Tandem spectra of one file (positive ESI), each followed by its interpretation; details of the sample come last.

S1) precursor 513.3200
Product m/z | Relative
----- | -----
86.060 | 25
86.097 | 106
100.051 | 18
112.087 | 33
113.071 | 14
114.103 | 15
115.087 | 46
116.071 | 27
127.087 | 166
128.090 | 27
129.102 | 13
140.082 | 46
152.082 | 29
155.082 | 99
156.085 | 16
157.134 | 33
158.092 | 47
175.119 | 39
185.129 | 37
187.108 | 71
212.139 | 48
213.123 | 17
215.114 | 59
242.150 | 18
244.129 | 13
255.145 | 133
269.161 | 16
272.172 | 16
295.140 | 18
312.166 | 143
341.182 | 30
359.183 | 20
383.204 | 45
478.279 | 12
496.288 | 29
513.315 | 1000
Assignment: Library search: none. Formula: undetermined. Small ions: 158.092 C6H12N3O2+, 157.134 C8H17N2O+, 152.082 C7H10N3O+, 140.082 C6H10N3O+, 129.102 C6H13N2O+, 116.071 C5H10NO2+, 115.087 C5H11N2O+, 114.103 C5H12N3+, 113.071 C5H9N2O+, 112.087 C5H10N3+, 100.051 C3H6N3O+, 86.097 C5H12N+, 86.060 C4H8NO+. Commonly read as 86.097 (leucine or isoleucine immonium), though other structures fit. Retention time: 0.5 min.

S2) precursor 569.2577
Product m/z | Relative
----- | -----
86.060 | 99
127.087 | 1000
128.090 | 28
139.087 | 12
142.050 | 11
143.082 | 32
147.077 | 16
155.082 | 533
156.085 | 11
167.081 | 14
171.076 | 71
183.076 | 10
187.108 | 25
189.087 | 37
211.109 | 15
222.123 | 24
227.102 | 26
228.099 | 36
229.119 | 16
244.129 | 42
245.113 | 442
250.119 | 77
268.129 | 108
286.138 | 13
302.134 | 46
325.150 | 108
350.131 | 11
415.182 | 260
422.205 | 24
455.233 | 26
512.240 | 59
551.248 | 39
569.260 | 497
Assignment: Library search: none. Formula: undetermined. Small ions: 171.076 C7H11N2O3+, 86.060 C4H8NO+. Retention time: 0.5 min.

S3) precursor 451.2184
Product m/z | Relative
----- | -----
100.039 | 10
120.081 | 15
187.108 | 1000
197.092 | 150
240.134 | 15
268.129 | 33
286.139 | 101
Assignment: Best ion formula, uncertain: C21H31N4O7+. (p = 0.58). Retention time: 0.6 min.
Peaks:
- 286.139 C12H20N3O5+
- 197.092 C9H13N2O3+
- 187.108 C8H15N2O3+

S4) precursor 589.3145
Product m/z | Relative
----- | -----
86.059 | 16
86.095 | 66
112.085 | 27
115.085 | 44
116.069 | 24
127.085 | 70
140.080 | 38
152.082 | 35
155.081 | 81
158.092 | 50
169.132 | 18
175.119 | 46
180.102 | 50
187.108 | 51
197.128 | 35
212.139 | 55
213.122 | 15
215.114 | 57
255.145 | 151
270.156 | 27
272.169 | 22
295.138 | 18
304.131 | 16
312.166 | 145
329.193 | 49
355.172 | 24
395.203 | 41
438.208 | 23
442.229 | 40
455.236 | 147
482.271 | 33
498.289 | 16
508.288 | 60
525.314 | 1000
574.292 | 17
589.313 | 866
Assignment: Best ion formula, uncertain: C24H45N8O7S+. (p = 0.52). Retention time: 0.6 min.
Peaks:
- 589.313 C24H45N8O7S+ precursor
- 525.314 C23H41N8O6+
- 508.288 C23H38N7O6+
- 455.236 C18H31N8O6+
- 312.166 C13H22N5O4+
- 255.145 C11H19N4O3+
- 215.114 C8H15N4O3+
- 212.139 C10H18N3O2+
- 187.108 C8H15N2O3+
- 180.102 C10H14NO2+
- 175.119 C6H15N4O2+
- 158.092 C6H12N3O2+

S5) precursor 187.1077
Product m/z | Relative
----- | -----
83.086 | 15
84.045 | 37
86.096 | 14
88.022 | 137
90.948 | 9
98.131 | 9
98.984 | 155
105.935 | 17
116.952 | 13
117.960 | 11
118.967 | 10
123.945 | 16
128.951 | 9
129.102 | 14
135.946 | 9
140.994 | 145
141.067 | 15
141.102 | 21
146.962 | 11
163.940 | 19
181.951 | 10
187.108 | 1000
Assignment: The ion is C8H15N2O3+. Possibly formed in the source. Retention time: 0.6 min.

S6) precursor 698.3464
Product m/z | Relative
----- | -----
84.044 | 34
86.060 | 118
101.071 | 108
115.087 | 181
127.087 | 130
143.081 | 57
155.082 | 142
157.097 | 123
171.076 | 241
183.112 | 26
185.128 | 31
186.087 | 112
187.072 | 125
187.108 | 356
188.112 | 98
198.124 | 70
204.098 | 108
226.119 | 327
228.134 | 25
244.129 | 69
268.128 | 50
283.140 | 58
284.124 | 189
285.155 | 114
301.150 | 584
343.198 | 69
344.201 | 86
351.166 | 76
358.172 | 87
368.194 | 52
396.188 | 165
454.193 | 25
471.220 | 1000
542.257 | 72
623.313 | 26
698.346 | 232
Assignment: Likely formula C29H47N9O11 ([M+H]+, ion C29H48N9O11+). (p = 0.79). Retention time: 0.6 min.
Peaks:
- 698.346 C29H48N9O11+ precursor
- 542.257 C22H36N7O9+
- 471.220 C19H31N6O8+
- 358.172 C14H24N5O6+
- 343.198 C15H27N4O5+
- 284.124 C12H18N3O5+
- 244.129 C10H18N3O4+
- 226.119 C10H16N3O3+
- 204.098 C7H14N3O4+
- 198.124 C9H16N3O2+
- 187.108 C8H15N2O3+
- 187.072 C7H11N2O4+
- 186.087 C7H12N3O3+
- 171.076 C7H11N2O3+
- 157.097 C7H13N2O2+
- 143.081 C6H11N2O2+
- 115.087 C5H11N2O+
- 101.071 C4H9N2O+
- 86.060 C4H8NO+

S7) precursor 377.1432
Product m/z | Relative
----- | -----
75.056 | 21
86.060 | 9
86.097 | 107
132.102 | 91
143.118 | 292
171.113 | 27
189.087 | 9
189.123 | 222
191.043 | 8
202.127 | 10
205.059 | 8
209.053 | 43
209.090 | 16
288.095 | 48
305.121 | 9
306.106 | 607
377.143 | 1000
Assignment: Likely formula C15H22N4O6 ([M+Na]+, ion C15H22N4NaO6+). Class: Polypeptides. Another ion of the same compound would help confirm this. (p = 0.84). Retention time: 0.6 min.
Peaks:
- 377.143 C15H22N4NaO6+ precursor
- 306.106 C12H17N3NaO5+
- 288.095 C12H15N3NaO4+
- 209.053 C7H10N2NaO4+
- 189.123 C8H17N2O3+
- 171.113 C8H15N2O2+
- 143.118 C7H15N2O+
- 132.102 C6H14NO2+
- 86.097 C5H12N+

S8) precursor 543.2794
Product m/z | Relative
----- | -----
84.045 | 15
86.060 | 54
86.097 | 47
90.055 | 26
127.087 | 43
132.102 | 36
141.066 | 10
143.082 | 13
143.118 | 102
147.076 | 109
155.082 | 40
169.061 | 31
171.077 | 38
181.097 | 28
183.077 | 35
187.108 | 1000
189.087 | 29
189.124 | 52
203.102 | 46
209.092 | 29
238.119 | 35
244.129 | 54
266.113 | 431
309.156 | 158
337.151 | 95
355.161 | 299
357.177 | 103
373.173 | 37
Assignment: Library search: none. Tentative formulas, best first: C26H40N4NaO7+ (score 0.11, explains 100%). Small ions: 147.076 C5H11N2O3+, 143.118 C7H15N2O+, 86.060 C4H8NO+. Retention time: 0.6 min.

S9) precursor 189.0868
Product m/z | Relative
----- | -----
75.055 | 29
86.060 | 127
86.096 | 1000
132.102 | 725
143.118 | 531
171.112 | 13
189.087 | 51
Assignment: Likely formula C7H12N2O4 ([M+H]+, ion C7H13N2O4+). Some main peaks are unassigned, so the spectrum may be mixed. Retention time: 0.7 min.

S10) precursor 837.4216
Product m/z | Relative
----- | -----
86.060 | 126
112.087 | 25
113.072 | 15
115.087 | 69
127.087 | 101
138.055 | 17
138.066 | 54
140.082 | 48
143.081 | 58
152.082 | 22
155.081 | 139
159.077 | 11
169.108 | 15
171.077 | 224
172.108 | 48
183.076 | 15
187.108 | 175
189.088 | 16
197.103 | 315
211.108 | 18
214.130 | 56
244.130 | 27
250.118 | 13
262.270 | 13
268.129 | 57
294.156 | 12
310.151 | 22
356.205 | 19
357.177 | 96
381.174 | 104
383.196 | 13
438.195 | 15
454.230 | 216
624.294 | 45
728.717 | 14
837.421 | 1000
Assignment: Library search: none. Formula: undetermined. Small ions: 172.108 C7H14N3O2+, 171.077 C7H11N2O3+, 152.082 C7H10N3O+, 143.081 C6H11N2O2+, 140.082 C6H10N3O+, 138.066 C6H8N3O+, 138.055 C7H8NO2+, 115.087 C5H11N2O+, 112.087 C5H10N3+, 86.060 C4H8NO+. Retention time: 0.7 min.

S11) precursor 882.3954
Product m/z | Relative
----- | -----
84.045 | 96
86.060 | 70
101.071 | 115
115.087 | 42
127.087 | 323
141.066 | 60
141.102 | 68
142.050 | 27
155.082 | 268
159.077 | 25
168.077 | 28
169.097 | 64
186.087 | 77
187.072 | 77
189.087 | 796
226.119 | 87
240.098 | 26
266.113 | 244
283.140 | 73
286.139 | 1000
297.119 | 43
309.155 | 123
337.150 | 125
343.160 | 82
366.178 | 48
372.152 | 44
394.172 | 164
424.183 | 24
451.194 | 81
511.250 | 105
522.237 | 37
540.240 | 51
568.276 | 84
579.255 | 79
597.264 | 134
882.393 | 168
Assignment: Best ion formula, uncertain: C36H56N11O15+. (p = 0.59). Retention time: 0.7 min.
Peaks:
- 882.393 C36H56N11O15+ precursor
- 372.152 C14H22N5O7+
- 286.139 C12H20N3O5+
- 266.113 C12H16N3O4+
- 226.119 C10H16N3O3+
- 189.087 C7H13N2O4+
- 187.072 C7H11N2O4+
- 186.087 C7H12N3O3+
- 169.097 C8H13N2O2+
- 141.102 C7H13N2O+
- 141.066 C6H9N2O2+
- 115.087 C5H11N2O+
- 101.071 C4H9N2O+
- 86.060 C4H8NO+
- 84.045 C4H6NO+

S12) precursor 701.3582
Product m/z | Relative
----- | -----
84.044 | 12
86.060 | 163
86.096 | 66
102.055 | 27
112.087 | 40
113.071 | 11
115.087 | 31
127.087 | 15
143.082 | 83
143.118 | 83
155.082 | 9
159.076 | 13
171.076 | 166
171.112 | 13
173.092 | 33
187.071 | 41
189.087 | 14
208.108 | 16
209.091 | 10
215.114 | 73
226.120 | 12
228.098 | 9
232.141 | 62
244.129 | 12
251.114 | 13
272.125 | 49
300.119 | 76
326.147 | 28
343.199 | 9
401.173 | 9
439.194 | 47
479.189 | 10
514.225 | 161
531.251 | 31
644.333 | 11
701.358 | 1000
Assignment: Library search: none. Tentative formulas, best first: C37H46FN8O5+ (score 0.24, explains 100%). Small ions: 173.092 C7H13N2O3+, 171.076 C7H11N2O3+, 159.076 C6H11N2O3+, 143.118 C7H15N2O+, 143.082 C6H11N2O2+, 115.087 C5H11N2O+, 113.071 C5H9N2O+, 112.087 C5H10N3+, 102.055 C4H8NO2+, 86.096 C5H12N+, 86.060 C4H8NO+, 84.044 C4H6NO+. Commonly read as 86.096 (leucine or isoleucine immonium), though other structures fit. Retention time: 0.7 min.

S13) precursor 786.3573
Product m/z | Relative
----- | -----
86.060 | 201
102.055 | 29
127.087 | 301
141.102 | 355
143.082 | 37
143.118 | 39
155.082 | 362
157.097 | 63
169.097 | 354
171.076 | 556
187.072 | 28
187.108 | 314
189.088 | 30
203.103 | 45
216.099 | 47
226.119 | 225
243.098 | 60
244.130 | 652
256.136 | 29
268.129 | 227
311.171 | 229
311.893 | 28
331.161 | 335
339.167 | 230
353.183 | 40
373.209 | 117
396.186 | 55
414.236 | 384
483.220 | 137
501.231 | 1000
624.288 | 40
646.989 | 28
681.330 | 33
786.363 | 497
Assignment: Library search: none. Formula: undetermined. Small ions: 171.076 C7H11N2O3+, 169.097 C8H13N2O2+, 157.097 C7H13N2O2+, 141.102 C7H13N2O+, 86.060 C4H8NO+. Retention time: 0.7 min.

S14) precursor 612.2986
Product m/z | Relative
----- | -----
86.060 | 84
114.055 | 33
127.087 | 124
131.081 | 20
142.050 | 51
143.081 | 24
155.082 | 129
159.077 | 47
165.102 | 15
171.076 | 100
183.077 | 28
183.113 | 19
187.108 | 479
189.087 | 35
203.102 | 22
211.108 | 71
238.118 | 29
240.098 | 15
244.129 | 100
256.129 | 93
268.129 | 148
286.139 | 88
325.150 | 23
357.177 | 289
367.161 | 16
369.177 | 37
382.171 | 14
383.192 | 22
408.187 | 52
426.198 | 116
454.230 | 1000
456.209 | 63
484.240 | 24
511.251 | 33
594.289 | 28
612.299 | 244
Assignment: Best ion formula, uncertain: C26H42N7O10+. (p = 0.68). Retention time: 0.7 min.
Peaks:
- 612.299 C26H42N7O10+ precursor
- 456.209 C19H30N5O8+
- 454.230 C20H32N5O7+
- 426.198 C18H28N5O7+
- 357.177 C15H25N4O6+
- 286.139 C12H20N3O5+
- 268.129 C12H18N3O4+
- 256.129 C11H18N3O4+
- 244.129 C10H18N3O4+
- 211.108 C10H15N2O3+
- 187.108 C8H15N2O3+
- 171.076 C7H11N2O3+
- 159.077 C6H11N2O3+
- 142.050 C6H8NO3+
- 86.060 C4H8NO+

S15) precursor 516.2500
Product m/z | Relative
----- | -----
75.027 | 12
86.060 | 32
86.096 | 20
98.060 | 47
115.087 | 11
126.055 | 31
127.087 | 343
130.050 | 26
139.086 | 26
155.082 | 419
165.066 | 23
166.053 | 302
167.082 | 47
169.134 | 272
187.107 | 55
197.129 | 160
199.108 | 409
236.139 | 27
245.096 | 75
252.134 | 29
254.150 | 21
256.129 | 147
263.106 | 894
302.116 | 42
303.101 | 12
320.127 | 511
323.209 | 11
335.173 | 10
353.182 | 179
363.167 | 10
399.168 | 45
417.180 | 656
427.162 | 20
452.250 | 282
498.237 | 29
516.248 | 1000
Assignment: Likely formula C22H37N5O7S ([M+H]+, ion C22H38N5O7S+). (p = 0.83). Retention time: 0.8 min.
Peaks:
- 516.248 C22H38N5O7S+ precursor
- 452.250 C21H34N5O6+
- 417.180 C17H29N4O6S+
- 353.182 C16H25N4O5+
- 256.129 C11H18N3O4+
- 199.108 C9H15N2O3+
- 197.129 C10H17N2O2+
- 187.107 C8H15N2O3+
- 169.134 C9H17N2O+
- 167.082 C8H11N2O2+
- 166.053 C5H12NO3S+
- 98.060 C5H8NO+

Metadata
Species: Bacillus
Acquired on: Q Exactive
Preparation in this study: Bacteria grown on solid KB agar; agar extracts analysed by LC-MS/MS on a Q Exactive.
Study design: Interaction between Pseudomonas sp. 1606 and Bacillus velezensis FZB42 grown on solid KB medium. Monocultures, co-cultures with FZB42 and mutants, and interaction areas were sampled at 24 h and 48 h.
Time: 48 h
Study: Pseud Bac interaction
